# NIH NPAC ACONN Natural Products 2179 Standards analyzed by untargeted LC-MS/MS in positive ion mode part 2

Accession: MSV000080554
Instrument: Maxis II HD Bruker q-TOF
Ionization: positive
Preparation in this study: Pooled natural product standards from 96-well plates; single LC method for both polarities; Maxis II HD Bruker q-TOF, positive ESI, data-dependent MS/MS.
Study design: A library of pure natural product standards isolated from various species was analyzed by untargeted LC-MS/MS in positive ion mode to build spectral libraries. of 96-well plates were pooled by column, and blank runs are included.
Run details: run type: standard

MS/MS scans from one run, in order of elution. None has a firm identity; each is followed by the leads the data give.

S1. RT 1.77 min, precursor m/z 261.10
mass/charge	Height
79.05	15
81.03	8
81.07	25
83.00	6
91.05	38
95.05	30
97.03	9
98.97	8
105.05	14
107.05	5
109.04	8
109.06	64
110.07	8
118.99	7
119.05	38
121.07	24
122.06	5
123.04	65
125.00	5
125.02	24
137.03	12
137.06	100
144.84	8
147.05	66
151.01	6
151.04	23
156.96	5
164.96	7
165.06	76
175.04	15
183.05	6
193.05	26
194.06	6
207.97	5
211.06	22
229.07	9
Tentative composition C11H17O7+.
Candidates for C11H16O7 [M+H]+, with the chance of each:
COC(=O)C1=COC(O)C2C1C(O)C(O)C2(C)O (22%)
not listed (78%)

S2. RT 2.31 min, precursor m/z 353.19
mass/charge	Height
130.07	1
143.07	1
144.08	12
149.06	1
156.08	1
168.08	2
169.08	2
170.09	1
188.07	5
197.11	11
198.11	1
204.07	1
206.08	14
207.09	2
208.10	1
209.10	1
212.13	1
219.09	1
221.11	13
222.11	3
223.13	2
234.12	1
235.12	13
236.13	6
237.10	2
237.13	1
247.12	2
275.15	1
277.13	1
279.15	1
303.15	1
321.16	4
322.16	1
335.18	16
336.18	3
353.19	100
Likely formula C21H24N2O3 ([M+H]+, ion C21H25N2O3+).
Candidates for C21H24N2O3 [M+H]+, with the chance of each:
3,4-Dehydro-beta-yohimbine, COC(=O)C1C(O)CCC2CN3CCC4=c5ccccc5=NC4=C3CC21 (22%)
C=CC(CO)C1CC2c3[nH]c4ccccc4c3CCN2C=C1C(=O)OC (7%)
COC(=O)C1C(O)CCC2CN3CCc4c([nH]c5ccccc45)C3=CC21 (6%)
not listed (65%)

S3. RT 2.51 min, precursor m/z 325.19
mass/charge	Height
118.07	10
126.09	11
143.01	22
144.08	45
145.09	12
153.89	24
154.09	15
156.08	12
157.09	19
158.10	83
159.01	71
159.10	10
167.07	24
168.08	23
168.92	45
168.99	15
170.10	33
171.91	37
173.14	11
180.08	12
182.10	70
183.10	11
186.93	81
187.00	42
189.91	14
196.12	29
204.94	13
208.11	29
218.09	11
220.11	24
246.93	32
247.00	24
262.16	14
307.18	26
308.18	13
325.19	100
Tentative composition C20H25N2O2+. A better scan would help confirm this.

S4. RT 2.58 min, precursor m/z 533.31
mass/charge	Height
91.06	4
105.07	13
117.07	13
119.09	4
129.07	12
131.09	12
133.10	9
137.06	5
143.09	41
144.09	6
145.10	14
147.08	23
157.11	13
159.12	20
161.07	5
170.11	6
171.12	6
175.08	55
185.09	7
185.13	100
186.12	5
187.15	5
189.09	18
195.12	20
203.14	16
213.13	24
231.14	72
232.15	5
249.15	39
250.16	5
Tentative composition C30H45O8+.

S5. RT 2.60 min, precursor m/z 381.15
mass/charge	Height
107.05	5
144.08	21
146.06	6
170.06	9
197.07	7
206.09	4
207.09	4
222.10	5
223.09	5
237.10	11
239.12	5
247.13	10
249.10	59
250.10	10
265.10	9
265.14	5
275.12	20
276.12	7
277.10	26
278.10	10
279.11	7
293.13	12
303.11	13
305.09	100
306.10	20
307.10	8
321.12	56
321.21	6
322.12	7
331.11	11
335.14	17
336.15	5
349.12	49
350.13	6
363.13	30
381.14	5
Likely formula C21H20N2O5 ([M+H]+, ion C21H21N2O5+).
Candidates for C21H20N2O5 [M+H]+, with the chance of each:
Mitragynaline, CCc1c(C(=O)OC)c(C=O)c2n(c1=O)CCc1c-2[nH]c2cccc(OC)c12 (14%)
not listed (86%)

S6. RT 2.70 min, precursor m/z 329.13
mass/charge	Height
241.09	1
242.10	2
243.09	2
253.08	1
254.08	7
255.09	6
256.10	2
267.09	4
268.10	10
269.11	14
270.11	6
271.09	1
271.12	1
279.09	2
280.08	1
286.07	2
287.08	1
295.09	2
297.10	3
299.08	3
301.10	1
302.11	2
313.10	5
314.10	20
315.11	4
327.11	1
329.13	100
Reads as metal adduct ion.

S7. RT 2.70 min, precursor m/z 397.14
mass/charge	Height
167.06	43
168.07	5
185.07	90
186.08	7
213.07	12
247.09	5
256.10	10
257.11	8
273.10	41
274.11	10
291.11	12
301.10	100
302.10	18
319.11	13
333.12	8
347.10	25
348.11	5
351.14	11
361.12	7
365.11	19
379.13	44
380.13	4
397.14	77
Likely formula C21H20N2O6 ([M+H]+, ion C21H21N2O6+).

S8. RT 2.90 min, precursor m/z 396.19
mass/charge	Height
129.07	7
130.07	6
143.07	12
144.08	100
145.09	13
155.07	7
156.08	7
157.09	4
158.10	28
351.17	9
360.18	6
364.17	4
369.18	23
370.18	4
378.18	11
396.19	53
Tentative composition C22H26N3O4+. A better scan would help confirm this.

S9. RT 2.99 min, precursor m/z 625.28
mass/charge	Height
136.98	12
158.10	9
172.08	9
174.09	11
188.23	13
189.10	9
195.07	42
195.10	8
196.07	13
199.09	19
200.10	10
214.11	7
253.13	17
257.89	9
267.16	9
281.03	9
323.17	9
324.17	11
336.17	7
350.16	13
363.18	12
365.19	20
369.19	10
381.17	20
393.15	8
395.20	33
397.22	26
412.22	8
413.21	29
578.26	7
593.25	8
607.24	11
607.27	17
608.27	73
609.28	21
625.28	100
Tentative composition C33H41N2O10+.
Candidates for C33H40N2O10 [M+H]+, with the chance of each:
COC(=O)C1C2CC3c4[nH]c5cc(OC)ccc5c4CC[N+]3([O-])CC2CC(OC(=O)c2cc(OC)c(OC)c(OC)c2)C1OC (14%)
COC(=O)C1C2CC3c4c(c5ccc(OC)cc5n4O)CCN3CC2CC(OC(=O)c2cc(OC)c(OC)c(OC)c2)C1OC (6%)
not listed (80%)

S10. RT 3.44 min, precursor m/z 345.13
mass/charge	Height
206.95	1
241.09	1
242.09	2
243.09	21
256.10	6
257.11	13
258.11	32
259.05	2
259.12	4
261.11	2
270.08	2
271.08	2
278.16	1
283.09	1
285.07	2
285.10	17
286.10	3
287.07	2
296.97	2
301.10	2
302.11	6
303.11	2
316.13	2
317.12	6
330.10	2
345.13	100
Reads as metal adduct ion.

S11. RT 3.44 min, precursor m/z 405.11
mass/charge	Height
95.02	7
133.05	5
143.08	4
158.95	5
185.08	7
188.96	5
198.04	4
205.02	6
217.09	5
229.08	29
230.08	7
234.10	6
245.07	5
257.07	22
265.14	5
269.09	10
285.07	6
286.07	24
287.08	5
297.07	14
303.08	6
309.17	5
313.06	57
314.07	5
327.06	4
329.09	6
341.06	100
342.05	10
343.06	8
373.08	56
Tentative composition C22H17N2O6+.
Candidates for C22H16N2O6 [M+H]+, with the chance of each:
COC(=O)c1c(C(=O)OC)c2cc(-c3ccco3)ncn2c1C(=O)c1ccccc1 (23%)
COC(=O)c1c(-c2cc3ccccc3oc2=O)nn(-c2ccccc2)c1C(=O)OC (7%)
COC(=O)c1c(-c2ccc3oc(=O)ccc3c2)nn(-c2ccccc2)c1C(=O)OC (3%)
not listed (67%)

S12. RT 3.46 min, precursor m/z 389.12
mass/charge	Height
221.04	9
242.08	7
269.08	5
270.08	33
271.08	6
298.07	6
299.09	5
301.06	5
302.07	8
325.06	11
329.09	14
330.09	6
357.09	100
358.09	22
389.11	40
Tentative composition C22H17N2O5+.

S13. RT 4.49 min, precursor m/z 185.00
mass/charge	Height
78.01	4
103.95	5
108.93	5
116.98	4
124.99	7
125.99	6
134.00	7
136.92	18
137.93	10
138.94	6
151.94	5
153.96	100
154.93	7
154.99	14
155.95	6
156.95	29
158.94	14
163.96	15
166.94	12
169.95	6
Reads as inorganic or metal-containing ion.
